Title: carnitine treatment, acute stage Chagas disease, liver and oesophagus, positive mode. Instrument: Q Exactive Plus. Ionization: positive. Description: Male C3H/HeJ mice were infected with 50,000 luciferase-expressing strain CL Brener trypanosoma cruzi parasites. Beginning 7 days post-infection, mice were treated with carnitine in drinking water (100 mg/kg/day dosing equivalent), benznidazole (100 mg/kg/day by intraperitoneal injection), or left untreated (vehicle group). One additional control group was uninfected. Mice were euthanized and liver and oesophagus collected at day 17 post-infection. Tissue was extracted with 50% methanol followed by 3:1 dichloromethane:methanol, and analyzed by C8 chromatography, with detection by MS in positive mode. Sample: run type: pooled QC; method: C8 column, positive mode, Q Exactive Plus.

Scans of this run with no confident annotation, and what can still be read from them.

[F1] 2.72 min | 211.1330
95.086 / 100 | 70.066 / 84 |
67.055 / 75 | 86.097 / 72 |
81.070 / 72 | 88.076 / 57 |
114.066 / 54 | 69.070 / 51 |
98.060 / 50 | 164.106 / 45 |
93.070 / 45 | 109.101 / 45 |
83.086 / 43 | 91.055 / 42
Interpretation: Small ions: 109.101 C8H13+, 95.086 C7H11+, 93.070 C7H9+, 91.055 C7H7+, 88.076 C4H10NO+, 86.097 C5H12N+, 83.086 C6H11+, 81.070 C6H9+, 69.070 C5H9+, 67.055 C5H7+. Possible markers: 91.055 (benzyl or tropylium), 86.097 (leucine or isoleucine immonium).

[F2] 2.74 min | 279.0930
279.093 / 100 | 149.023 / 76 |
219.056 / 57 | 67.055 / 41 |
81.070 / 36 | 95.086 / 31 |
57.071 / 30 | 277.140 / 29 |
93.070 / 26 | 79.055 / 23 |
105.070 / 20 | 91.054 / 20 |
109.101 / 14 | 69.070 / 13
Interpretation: Tentative composition C18H16OP+.

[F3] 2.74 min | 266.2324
136.062 / 100 | 59.050 / 85 C3H7O+ |
57.071 / 28 C4H9+ | 81.070 / 24 C6H9+ |
95.086 / 23 C7H11+ | 67.055 / 20 C5H7+ |
93.070 / 18 C7H9+ | 69.070 / 17 C5H9+ |
79.055 / 15 C6H7+ | 173.153 / 15 |
121.101 / 12 C9H13+ | 249.205 / 12 |
83.086 / 11 C6H11+ | 55.055 / 11 C4H7+
Interpretation: Tentative composition C13H32NO4+. Another ion of the same compound would help confirm this.

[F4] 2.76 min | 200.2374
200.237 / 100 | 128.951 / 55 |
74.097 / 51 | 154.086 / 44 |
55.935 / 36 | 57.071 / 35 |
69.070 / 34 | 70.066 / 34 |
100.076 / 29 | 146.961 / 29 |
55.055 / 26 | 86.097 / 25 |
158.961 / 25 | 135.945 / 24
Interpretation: Tentative composition C13H30N+. A better scan would help confirm this.

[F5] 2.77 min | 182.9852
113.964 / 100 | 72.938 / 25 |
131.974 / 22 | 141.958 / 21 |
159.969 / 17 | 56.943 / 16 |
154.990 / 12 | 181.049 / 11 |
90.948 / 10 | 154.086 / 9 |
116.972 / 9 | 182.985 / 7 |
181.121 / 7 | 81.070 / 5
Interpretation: Probably not a sample metabolite as such: iron adduct ion, FeC5H7N2O2+.

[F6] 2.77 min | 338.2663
338.266 / 100 C18H37NNaO3+ precursor | 81.070 / 11 C6H9+ |
69.070 / 9 C5H9+ | 67.055 / 9 C5H7+ |
95.086 / 8 C7H11+ | 57.071 / 6 C4H9+ |
79.055 / 5 C6H7+ | 55.055 / 5 C4H7+ |
171.137 / 5 C10H19O2+ | 93.070 / 5 C7H9+ |
109.101 / 4 C8H13+ | 97.102 / 4 C7H13+ |
107.086 / 3 C8H11+ | 57.034 / 3 C3H5O+
Interpretation: Tentative composition C18H37NNaO3+. Another ion of the same compound would help confirm this.

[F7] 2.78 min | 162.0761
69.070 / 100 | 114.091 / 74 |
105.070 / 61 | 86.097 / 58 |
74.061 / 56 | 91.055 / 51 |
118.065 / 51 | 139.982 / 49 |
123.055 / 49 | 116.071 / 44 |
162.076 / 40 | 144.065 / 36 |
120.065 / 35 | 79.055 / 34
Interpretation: Ion C6H12NO4+, likely [M+H]+ of C6H11NO4; structure open.

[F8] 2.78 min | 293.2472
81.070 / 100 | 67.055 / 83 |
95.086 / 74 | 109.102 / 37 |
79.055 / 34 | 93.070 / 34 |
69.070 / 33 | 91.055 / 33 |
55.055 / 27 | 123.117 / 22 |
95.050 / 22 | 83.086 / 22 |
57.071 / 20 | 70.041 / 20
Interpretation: Small ions: 123.117 C9H15+, 109.102 C8H13+, 95.086 C7H11+, 95.050 C6H7O+, 93.070 C7H9+, 91.055 C7H7+, 83.086 C6H11+, 81.070 C6H9+, 79.055 C6H7+, 70.041 C2H4N3+, 69.070 C5H9+, 67.055 C5H7+. Possible markers: 91.055 (benzyl or tropylium).

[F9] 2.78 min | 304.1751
302.304 / 100 | 113.060 / 76 C6H9O2+ |
88.076 / 16 | 70.066 / 12 |
106.086 / 10 | 57.071 / 9 C4H9+ |
69.034 / 9 C4H5O+ | 284.294 / 7 |
175.001 / 6 | 102.092 / 6 |
91.055 / 5 C7H7+ | 114.063 / 5 |
168.991 / 4 | 81.070 / 4
Interpretation: Composition C14H26NO6+; not identified further.

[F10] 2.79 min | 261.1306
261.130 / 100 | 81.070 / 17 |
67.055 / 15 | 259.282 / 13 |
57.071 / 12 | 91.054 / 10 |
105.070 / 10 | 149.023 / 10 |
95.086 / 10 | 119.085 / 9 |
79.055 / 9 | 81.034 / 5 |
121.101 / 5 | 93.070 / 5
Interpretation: Small ions: 121.101 C9H13+, 119.085 C9H11+, 105.070 C8H9+, 95.086 C7H11+, 93.070 C7H9+, 91.054 C7H7+, 81.070 C6H9+, 81.034 C5H5O+, 79.055 C6H7+, 67.055 C5H7+, 57.071 C4H9+. Possible markers: 91.054 (benzyl or tropylium).

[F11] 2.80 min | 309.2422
277.216 / 100 | 81.070 / 70 C6H9+ |
67.055 / 63 C5H7+ | 209.117 / 54 C12H17O3+ |
93.070 / 53 C7H9+ | 95.086 / 51 C7H11+ |
71.086 / 45 C5H11+ | 91.055 / 41 C7H7+ |
76.022 / 38 | 79.055 / 38 C6H7+ |
69.070 / 37 C5H9+ | 237.112 / 36 |
107.086 / 35 C8H11+ | 55.055 / 31 C4H7+
Interpretation: Composition C19H33O3+; not identified further.

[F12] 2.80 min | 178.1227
149.023 / 100 | 178.122 / 74 C11H16NO+ precursor |
91.055 / 46 C7H7+ | 119.049 / 45 C8H7O+ |
57.034 / 31 C3H5O+ | 56.965 / 29 |
58.066 / 20 C3H8N+ | 108.045 / 18 C6H6NO+ |
88.022 / 16 | 105.070 / 16 C8H9+ |
151.075 / 14 | 134.060 / 13 C8H8NO+ |
152.071 / 13 | 79.055 / 13 C6H7+
Interpretation: Tentative composition C11H16NO+.

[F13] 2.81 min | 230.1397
230.139 / 100 C12H16N5+ precursor | 67.055 / 25 C5H7+ |
228.232 / 24 | 58.066 / 17 C3H8N+ |
109.101 / 16 C8H13+ | 95.086 / 15 C7H11+ |
81.070 / 15 C6H9+ | 124.087 / 13 C6H10N3+ |
55.055 / 10 C4H7+ | 57.071 / 10 C4H9+ |
148.087 / 10 C8H10N3+ | 93.070 / 7 C7H9+ |
69.070 / 7 C5H9+ | 91.054 / 7 C7H7+
Interpretation: Tentative composition C12H16N5+.

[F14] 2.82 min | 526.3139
341.304 / 100 | 88.040 / 97 C3H6NO2+ |
98.984 / 41 H4O4P+ | 57.071 / 41 C4H9+ |
106.050 / 40 C3H8NO3+ | 155.010 / 33 C3H8O5P+ |
421.270 / 26 | 71.086 / 24 C5H11+ |
342.308 / 24 | 60.045 / 17 C2H6NO+ |
95.086 / 15 C7H11+ | 81.070 / 13 C6H9+ |
85.102 / 13 C6H13+ | 67.055 / 10 C5H7+
Interpretation: Composition C24H49NO9P+; not identified further.

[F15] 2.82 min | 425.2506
425.250 / 100 C21H38NaO7+ precursor | 337.161 / 53 |
169.047 / 25 C6H10NaO4+ | 295.151 / 22 |
156.039 / 21 | 96.018 / 18 |
97.026 / 15 C3H6NaO2+ | 269.136 / 10 C12H22NaO5+ |
338.164 / 8 | 255.118 / 8 |
184.073 / 7 C9H12O4+• | 423.234 / 7 |
113.021 / 6 C3H6NaO3+ | 407.241 / 6 C21H36NaO6+
Interpretation: Ion C21H38NaO7+, likely [M+Na]+ of C21H38O7; structure open.
